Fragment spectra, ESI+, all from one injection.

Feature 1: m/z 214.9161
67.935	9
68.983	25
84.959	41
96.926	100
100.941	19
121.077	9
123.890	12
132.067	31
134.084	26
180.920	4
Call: Likely inorganic or metal-containing ion. (p = 0.65). Retention 2.4 min.

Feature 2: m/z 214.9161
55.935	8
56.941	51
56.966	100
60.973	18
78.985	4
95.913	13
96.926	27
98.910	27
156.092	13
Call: Likely inorganic or metal-containing ion. (p = 0.80). Retention 2.4 min.

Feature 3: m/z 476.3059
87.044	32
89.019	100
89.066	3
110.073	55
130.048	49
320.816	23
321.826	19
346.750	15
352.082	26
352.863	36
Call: Ion formula probably C20H46NO11+. A better scan would help confirm this. Much of the strong signal is not assigned to this ion. Retention 2.4 min.

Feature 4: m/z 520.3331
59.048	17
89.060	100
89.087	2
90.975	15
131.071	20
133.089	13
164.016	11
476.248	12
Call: [M+NH4]+ of C22H46O12, probably undecaethylene glycol, OCCOCCOCCOCCOCCOCCOCCOCCOCCOCCOCCO. (p = 0.82). Retention 2.4 min.
Fragment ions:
m/z 131.071 C6H11O3+
m/z 89.060 C4H9O2+
m/z 59.048 C3H7O+
Ranked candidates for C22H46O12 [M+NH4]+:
undecaethylene glycol, OCCOCCOCCOCCOCCOCCOCCOCCOCCOCCOCCO, p=0.82
other, p=0.18

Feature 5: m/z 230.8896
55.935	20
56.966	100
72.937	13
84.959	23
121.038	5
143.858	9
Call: Likely inorganic or metal-containing ion. (p = 0.80). Retention 2.4 min.

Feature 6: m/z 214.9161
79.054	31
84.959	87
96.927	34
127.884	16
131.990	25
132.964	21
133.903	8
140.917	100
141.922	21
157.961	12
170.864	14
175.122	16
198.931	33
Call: Likely inorganic or metal-containing ion. (p = 0.65). Retention 2.4 min.

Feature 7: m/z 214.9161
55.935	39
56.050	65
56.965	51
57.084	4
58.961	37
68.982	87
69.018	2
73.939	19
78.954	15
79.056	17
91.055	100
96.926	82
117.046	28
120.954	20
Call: Likely inorganic or metal-containing ion. (p = 0.65). Retention 2.4 min.

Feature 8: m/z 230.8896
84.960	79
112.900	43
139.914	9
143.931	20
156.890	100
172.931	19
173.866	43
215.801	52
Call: Likely inorganic or metal-containing ion. A better scan would help confirm this. (p = 0.78). Retention 2.4 min.

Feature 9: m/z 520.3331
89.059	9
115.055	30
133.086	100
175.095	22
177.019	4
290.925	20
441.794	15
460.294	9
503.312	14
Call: [M+NH4]+ of C22H46O12, probably undecaethylene glycol, OCCOCCOCCOCCOCCOCCOCCOCCOCCOCCOCCO. Likely class: Organooxygen compounds. (p = 0.85). Retention 2.4 min.
Fragment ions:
m/z 133.086 C6H13O3+
m/z 115.055 C9H7+
m/z 89.059 C4H9O2+
Ranked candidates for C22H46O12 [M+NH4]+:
undecaethylene glycol, OCCOCCOCCOCCOCCOCCOCCOCCOCCOCCOCCO, p=0.85
other, p=0.15

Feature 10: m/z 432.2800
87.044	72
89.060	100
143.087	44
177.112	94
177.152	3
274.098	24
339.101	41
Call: Ion formula probably C18H42NO10+. (p = 0.73). Retention 2.5 min.
Fragment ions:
m/z 177.112 C8H17O4+
m/z 89.060 C4H9O2+
m/z 87.044 C4H7O2+

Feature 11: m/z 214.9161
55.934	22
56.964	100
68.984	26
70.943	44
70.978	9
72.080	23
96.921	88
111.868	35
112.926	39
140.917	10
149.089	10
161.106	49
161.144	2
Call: Likely inorganic or metal-containing ion. (p = 0.65). Retention 2.5 min.

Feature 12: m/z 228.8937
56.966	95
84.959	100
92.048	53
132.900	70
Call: Likely inorganic or metal-containing ion. (p = 0.65). Retention 2.5 min.

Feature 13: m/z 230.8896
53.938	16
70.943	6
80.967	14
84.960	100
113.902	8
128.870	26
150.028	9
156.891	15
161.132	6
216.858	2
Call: Likely inorganic or metal-containing ion. (p = 0.80). Retention 2.5 min.

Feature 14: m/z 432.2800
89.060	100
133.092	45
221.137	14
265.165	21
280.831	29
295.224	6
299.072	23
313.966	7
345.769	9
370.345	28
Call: Ion formula probably C18H42NO10+. A better scan would help confirm this. Much of the strong signal is not assigned to this ion. Retention 2.5 min.

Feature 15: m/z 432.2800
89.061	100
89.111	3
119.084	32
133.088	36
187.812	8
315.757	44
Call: Composition C18H42NO10+; not identified further. A better scan would help confirm this. (p = 0.96). Retention 2.5 min.
Fragment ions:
m/z 89.061 C4H9O2+

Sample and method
Source: Tolypocladium inflatum
Instrument: 6545 Q-TOF LC/MS
Preparation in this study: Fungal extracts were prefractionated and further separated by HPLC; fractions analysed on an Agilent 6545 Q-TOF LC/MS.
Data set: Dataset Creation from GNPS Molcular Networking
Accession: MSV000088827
